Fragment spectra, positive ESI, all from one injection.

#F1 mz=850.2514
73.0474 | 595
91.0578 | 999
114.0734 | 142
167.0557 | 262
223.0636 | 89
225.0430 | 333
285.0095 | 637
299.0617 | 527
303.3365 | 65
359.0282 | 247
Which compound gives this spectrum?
Reads as siloxane background ion. RT 12.7 min.

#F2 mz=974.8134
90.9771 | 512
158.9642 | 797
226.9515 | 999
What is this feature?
Probably not a sample metabolite as such: salt cluster ion, C14H10O24F6Na13+. RT 12.7 min.

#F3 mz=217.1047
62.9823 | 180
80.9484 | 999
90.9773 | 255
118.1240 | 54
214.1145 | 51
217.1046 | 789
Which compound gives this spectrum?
Reads as inorganic or metal-containing ion. A better scan would help confirm this. RT 12.8 min.

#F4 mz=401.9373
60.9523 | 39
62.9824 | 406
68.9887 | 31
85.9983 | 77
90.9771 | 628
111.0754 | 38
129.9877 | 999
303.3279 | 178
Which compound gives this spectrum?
Reads as inorganic or metal-containing ion. RT 12.9 min.

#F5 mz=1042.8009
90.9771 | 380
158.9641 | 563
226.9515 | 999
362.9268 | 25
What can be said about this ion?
Probably not a sample metabolite as such: salt cluster ion, C15H11O26F6Na14+. RT 13.0 min.

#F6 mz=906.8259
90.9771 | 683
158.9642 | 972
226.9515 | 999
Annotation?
Probably not a sample metabolite as such: salt cluster ion, C13H13O26Na14+. A better scan would help confirm this. RT 13.1 min.

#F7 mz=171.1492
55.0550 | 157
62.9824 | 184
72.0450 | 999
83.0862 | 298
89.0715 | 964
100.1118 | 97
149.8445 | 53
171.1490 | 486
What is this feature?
C9H19N2O+; most likely C9H18N2O as [M+H]+. No structure assigned. RT 13.1 min.
Possible structures for C9H18N2O [M+H]+ (probability): 0.15 3-Cyclohexyl-1,1-dimethylurea, CN(C)C(=O)NC1CCCCC1 | 0.85 other

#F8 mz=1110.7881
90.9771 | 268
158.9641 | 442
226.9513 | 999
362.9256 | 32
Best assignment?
Probably not a sample metabolite as such: salt cluster ion, C16H12O28F6Na15+. RT 13.1 min.

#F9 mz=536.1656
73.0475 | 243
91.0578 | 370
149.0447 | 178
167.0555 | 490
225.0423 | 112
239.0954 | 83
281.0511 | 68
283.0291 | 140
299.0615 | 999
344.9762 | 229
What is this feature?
Reads as siloxane background ion. RT 13.2 min.

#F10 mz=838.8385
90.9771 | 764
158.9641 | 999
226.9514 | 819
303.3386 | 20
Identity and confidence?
Probably not a sample metabolite as such: salt cluster ion, C12H8O20F6Na11+. A better scan would help confirm this. RT 13.2 min.

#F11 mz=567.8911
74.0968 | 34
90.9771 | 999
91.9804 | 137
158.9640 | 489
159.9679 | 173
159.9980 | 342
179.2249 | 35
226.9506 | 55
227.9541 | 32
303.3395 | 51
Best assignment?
Reads as inorganic or metal-containing ion. RT 13.3 min.

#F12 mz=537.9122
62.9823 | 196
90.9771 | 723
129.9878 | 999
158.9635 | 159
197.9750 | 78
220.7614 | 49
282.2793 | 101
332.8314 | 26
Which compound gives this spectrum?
Reads as inorganic or metal-containing ion. RT 13.4 min.

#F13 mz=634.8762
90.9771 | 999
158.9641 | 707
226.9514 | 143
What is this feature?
Probably not a sample metabolite as such: salt cluster ion, C9H9O18Na10+. RT 13.4 min.

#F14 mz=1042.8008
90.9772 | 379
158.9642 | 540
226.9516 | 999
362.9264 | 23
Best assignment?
Probably not a sample metabolite as such: salt cluster ion, C15H11O26F6Na14+. RT 13.4 min.

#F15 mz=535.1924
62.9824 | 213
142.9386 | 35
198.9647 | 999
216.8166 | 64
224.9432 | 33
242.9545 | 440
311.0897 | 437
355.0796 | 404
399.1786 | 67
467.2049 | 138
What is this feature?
Tentative formulas, best first: C23H36O12P+ (score 0.11, explains 73%). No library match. RT 13.4 min.

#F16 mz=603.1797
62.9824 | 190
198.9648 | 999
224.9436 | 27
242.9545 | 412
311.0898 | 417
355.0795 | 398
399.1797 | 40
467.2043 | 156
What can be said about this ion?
Tentative formulas, best first: C22H36ClN2O15+ (score 0.19, explains 83%). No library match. RT 13.4 min.

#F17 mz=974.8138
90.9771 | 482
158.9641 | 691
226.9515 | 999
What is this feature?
Probably not a sample metabolite as such: salt cluster ion, C14H10O24F6Na13+. RT 13.5 min.

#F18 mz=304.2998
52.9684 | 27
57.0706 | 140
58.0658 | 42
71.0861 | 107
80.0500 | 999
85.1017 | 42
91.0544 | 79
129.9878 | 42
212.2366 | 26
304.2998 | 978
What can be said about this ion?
[M]+ of C21H38N; a weak lead is Benzododecinium, CCCCCCCCCCCC[N+](C)(C)Cc1ccccc1 or something close to it. RT 13.5 min.
Possible structures for C21H38N [M]+ (probability): 0.62 Benzododecinium, CCCCCCCCCCCC[N+](C)(C)Cc1ccccc1 | 0.06 Cetylpyridinium, CCCCCCCCCCCCCCCC[n+]1ccccc1 | 0.32 other

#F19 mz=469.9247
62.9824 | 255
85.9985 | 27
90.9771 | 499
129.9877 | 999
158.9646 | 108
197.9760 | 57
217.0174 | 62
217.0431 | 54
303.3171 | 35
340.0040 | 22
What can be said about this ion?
Reads as inorganic or metal-containing ion. RT 13.6 min.

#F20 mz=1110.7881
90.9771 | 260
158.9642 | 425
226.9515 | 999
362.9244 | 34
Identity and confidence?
Probably not a sample metabolite as such: salt cluster ion, C16H12O28F6Na15+. RT 13.6 min.

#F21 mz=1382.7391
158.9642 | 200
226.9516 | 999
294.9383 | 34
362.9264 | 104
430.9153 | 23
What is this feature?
Probably not a sample metabolite as such: salt cluster ion, C20O20F30Na11+. RT 13.6 min.

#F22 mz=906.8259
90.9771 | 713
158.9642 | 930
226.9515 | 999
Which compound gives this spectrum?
Probably not a sample metabolite as such: salt cluster ion, C13H13O26Na14+. A better scan would help confirm this. RT 13.7 min.

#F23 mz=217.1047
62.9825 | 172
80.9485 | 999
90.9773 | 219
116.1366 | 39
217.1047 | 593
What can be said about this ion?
Reads as inorganic or metal-containing ion. A better scan would help confirm this. RT 13.7 min.

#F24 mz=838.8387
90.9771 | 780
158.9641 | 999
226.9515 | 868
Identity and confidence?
Probably not a sample metabolite as such: salt cluster ion, C12H8O20F6Na11+. A better scan would help confirm this. RT 13.8 min.

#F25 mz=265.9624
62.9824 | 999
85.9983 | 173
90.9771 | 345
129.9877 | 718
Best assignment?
Reads as inorganic or metal-containing ion. RT 13.8 min.

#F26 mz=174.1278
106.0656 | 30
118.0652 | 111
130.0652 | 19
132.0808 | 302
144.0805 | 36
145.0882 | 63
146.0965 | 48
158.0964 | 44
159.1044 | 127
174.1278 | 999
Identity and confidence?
Precursor loses C2H4 to 146.0965, C3H6 to 132.0808, C4H8 to 118.0652, C5H8 to 106.0656. [M+H]+ of C12H15N; probably 2,2,4-Trimethyl-1,2-dihydroquinoline, CC1=CC(C)(C)Nc2ccccc21 or a near isomer. RT 13.8 min.
Possible structures for C12H15N [M+H]+ (probability): 0.48 2,2,4-Trimethyl-1,2-dihydroquinoline, CC1=CC(C)(C)Nc2ccccc21 | 0.52 other

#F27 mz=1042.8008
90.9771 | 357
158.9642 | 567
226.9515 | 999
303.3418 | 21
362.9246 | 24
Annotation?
Probably not a sample metabolite as such: salt cluster ion, C15H11O26F6Na14+. RT 13.8 min.

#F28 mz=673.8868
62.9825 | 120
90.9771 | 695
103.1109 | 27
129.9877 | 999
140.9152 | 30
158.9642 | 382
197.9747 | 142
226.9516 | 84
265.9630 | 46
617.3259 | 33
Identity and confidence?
Reads as inorganic or metal-containing ion. RT 13.9 min.

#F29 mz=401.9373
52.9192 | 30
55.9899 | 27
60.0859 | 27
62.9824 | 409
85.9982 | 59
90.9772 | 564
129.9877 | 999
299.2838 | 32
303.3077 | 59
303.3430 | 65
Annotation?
Reads as inorganic or metal-containing ion. RT 13.9 min.

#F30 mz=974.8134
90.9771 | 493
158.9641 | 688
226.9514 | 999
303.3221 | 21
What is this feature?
Probably not a sample metabolite as such: salt cluster ion, C14H10O24F6Na13+. RT 13.9 min.

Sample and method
MS platform: Q Exactive HF
Preparation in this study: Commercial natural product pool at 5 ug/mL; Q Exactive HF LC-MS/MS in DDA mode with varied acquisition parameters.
Material: commercial natural products pool
Method: DDA, NCE 40
Dose: 5 ug/mL
Data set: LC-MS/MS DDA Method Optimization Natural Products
